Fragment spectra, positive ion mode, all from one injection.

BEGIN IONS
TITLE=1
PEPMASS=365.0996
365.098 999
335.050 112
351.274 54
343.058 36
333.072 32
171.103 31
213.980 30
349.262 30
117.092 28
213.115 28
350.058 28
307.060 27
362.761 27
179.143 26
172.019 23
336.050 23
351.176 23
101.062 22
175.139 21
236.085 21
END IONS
Precursor loses CH4O to 333.072. Best ion formula, uncertain: C19H18NaO6+. A better scan would help confirm this. RT = 5.3 min

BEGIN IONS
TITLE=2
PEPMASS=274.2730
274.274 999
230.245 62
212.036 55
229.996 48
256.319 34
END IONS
Best ion formula, uncertain: C16H36NO2+. RT = 5.3 min

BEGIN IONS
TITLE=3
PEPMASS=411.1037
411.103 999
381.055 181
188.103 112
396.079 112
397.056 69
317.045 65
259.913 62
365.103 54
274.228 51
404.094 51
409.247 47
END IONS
[M+Na]+ of C20H20O8; best candidate, uncertain: Myricetin 3,7,3',4',5'-O-Methylether, COc1cc(O)c2c(=O)c(OC)c(-c3cc(OC)c(OC)c(OC)c3)oc2c1. RT = 5.4 min

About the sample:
Sample origin: Citrus sinensis
Acquired on: maXis 4G
Run details: material: leaf; extract: ethanol (100%)
Study: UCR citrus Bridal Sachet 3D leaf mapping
Tags: citrus, orange, HLB, greening, leaf
